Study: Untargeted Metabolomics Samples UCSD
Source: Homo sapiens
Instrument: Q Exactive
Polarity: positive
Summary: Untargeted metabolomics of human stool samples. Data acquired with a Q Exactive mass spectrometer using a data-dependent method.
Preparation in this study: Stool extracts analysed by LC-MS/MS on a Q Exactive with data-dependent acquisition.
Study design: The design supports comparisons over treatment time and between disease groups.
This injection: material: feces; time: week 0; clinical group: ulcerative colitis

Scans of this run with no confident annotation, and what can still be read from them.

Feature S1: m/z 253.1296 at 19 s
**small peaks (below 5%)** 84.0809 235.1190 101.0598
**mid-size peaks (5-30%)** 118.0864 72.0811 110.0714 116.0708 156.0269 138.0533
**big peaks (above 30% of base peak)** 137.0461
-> [M+H]+ of C11H16N4O3; a weak lead is Histidylproline, NC(Cc1c[nH]cn1)C(=O)N1CCCC1C(=O)O or something close to it. Class: Carboxylic acids and derivatives.
Chance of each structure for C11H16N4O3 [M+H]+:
Histidylproline, NC(Cc1c[nH]cn1)C(=O)N1CCCC1C(=O)O, p=33%
Pro-His, O=C(O)C(Cc1cnc[nH]1)NC(=O)C1CCCN1, p=9%
something else, p=58%
Peak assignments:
137.0461 C5H5N4O+ (C6H12O2 lost)
118.0864 C5H12NO2+ (C6H5N3O lost)
116.0708 C5H10NO2+ (C6H7N3O lost)
110.0714 C5H8N3+ (C6H9NO3 lost)
84.0809 C5H10N+ (C6H7N3O3 lost)
72.0811 C4H10N+ (C7H7N3O3 lost)

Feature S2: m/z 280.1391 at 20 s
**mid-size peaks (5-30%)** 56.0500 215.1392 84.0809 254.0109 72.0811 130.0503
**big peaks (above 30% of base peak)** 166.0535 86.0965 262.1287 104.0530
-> C11H22NO7+; most likely C11H21NO7 as [M+H]+. No structure assigned.
Chance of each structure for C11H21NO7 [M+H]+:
CC(C)C(NC(C=O)C(O)C(O)C(O)CO)C(=O)O, p=8%
CC(C)C(NCC(=O)C(O)C(O)C(O)CO)C(=O)O, p=3%
something else, p=89%
Peak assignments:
262.1287 C11H20NO6+ (H2O lost)
130.0503 C5H8NO3+ (C6H14O4 lost)
86.0965 C5H12N+ (C6H10O7 lost)
84.0809 C5H10N+ (C6H12O7 lost)
72.0811 C4H10N+
56.0500 C3H6N+

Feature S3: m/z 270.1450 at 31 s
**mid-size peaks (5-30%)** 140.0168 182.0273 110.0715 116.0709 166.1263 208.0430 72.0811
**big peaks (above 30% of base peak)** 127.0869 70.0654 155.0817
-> [M+H]+ of C12H19N3O4; probably Gly-Pro-Pro, NCC(=O)N1CCCC1C(=O)N1CCCC1C(=O)O or a near isomer. Class: Polypeptides.
Chance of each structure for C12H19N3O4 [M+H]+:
Gly-Pro-Pro, NCC(=O)N1CCCC1C(=O)N1CCCC1C(=O)O, p=77%
something else, p=23%
Peak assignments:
155.0817 C7H11N2O2+ (C5H9NO2 lost)
127.0869 C6H11N2O+ (C6H9NO3 lost)
116.0709 C5H10NO2+ (C7H10N2O2 lost)
110.0715 C5H8N3+ (C7H12O4 lost)
72.0811 C4H10N+ (C8H10N2O4 lost)
70.0654 C4H8N+

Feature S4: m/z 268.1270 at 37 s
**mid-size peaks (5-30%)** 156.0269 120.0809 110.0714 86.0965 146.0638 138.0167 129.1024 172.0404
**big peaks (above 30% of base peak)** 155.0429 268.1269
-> C10H19N3NaO4+; most likely C10H19N3O4 as [M+Na]+. No structure assigned. Class: Carboxylic acids and derivatives.
Peak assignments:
268.1269 C10H19N3NaO4+ precursor
156.0269 C4H7NNaO4+ (C6H12N2 lost)
155.0429 C4H8N2NaO3+ (C6H11NO lost)
138.0167 C4H5NNaO3+ (C6H14N2O lost)
129.1024 C6H13N2O+ (C4H6NNaO3 lost)
120.0809 C8H10N+ (C2H9N2NaO4 lost)
110.0714 C5H8N3+ (C5H11NaO4 lost)
86.0965 C5H12N+ (C5H7N2NaO4 lost)

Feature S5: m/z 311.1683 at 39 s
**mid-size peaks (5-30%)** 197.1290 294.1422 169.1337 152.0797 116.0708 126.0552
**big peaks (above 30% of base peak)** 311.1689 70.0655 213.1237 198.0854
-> Best ion formula, uncertain: C12H24N4NaO4+. This ion alone may not settle the call.
Peak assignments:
311.1689 C12H24N4NaO4+ precursor
294.1422 C12H21N3NaO4+ (NH3 lost)
213.1237 C10H17N2O3+ (C2H7N2NaO lost)
198.0854 C6H13N3NaO3+ (C6H11NO lost)
197.1290 C10H17N2O2+ (C2H7N2NaO2 lost)
169.1337 C9H17N2O+ (C3H7N2NaO3 lost)
152.0797 C5H11N3NaO+ (C7H13NO3 lost)
126.0552 C6H8NO2+ (C6H16N3NaO2 lost)
116.0708 C5H10NO2+ (C7H14N3NaO2 lost)
70.0655 C4H8N+

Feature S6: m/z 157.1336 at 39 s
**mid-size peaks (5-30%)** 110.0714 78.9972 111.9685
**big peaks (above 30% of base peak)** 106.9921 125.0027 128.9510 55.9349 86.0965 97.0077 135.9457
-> Best ion formula, uncertain: C8H17N2O+. May be an in-source fragment. Much of the strong signal is not assigned to this ion.

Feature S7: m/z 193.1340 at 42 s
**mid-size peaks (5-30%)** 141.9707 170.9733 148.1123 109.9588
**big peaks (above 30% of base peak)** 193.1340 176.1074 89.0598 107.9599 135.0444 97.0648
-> Neutral losses: NH3 to 176.1074, CH3NO to 148.1123. Small ions: 148.1123 C10H14N+, 97.0648 C6H9O+.

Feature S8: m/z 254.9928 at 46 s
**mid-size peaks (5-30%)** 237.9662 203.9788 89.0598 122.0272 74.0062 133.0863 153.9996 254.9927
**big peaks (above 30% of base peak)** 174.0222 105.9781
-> Best ion formula, uncertain: C6H11N2O3S3+. A better scan would help confirm this.
Peak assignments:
254.9927 C6H11N2O3S3+ precursor
237.9662 C6H8NO3S3+ (NH3 lost)
203.9788 C6H6NO3S2+ (H5NS lost)
174.0222 C6H8NO3S+ (H3NS2 lost)
153.9996 C3H8NO2S2+ (C3H3NOS lost)
122.0272 C3H8NO2S+ (C3H3NOS2 lost)
105.9781 C2H4NS2+ (C4H7NO3S lost)
89.0598 C4H9O2+ (C2H2N2OS3 lost)
74.0062 C2H4NS+ (C4H7NO3S2 lost)
